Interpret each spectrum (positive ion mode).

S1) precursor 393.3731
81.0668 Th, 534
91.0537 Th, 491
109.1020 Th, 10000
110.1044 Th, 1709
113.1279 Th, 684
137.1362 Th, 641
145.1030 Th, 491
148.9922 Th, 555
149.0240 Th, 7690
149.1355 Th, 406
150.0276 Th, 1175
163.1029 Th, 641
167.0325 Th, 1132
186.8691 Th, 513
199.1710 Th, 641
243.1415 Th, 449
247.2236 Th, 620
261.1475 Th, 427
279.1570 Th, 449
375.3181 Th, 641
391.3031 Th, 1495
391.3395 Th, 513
Best ion formula, uncertain: C26H49O2+. This scan alone may not settle the call. Much of the strong signal is not assigned to this ion. Observed at 8.4 min.

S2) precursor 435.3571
98.9845 Th, 10000 = H4O4P+
100.9880 Th, 315
116.9981 Th, 281
135.1166 Th, 270
194.1125 Th, 270
194.9930 Th, 326
195.1220 Th, 270
202.0025 Th, 281
214.0098 Th, 326
267.1693 Th, 382
300.0763 Th, 258
311.2967 Th, 1304
349.2067 Th, 258
351.1841 Th, 326
353.2244 Th, 315
363.2932 Th, 348
373.3227 Th, 247
381.3172 Th, 258
419.4477 Th, 258
433.2568 Th, 281
433.2959 Th, 281
435.3613 Th, 315 = C24H52O4P+ (precursor)
Tentatively Tris(2-ethylhexyl)phosphate, CCCCC(CC)COP(=O)(OCC(CC)CCCC)OCC(CC)CCCC (C24H51O4P, [M+H]+). Class: Organic phosphoric acids and derivatives. This scan alone may not settle the call. Observed at 8.2 min.
Possible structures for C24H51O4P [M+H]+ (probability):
  Tris(2-ethylhexyl)phosphate, CCCCC(CC)COP(=O)(OCC(CC)CCCC)OCC(CC)CCCC, p=0.54
  dodecyl dihexyl phosphate, CCCCCCCCCCCCOP(=O)(OCCCCCC)OCCCCCC, p=0.06
  trioctyl phosphate, CCCCCCCCOP(=O)(OCCCCCCCC)OCCCCCCCC, p=0.05
  not listed, p=0.35

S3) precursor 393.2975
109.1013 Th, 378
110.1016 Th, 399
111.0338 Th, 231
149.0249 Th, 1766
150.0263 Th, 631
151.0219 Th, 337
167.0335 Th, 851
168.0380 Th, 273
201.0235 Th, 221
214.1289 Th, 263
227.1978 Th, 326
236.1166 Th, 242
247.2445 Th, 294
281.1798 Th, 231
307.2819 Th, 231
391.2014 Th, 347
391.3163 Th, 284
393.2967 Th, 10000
Best ion formula, uncertain: C24H41O4+. This scan alone may not settle the call. Observed at 8.3 min.

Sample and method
Source: Homo sapiens
Instrument: maXis impact HD
Study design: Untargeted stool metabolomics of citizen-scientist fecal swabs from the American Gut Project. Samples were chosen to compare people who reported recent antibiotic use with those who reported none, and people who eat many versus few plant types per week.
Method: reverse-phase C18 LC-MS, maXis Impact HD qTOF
Extract: 90% ethanol-water
Material: stool (fecal swab)
Dataset: American Gut Phase 1 - Metabolomics
Repository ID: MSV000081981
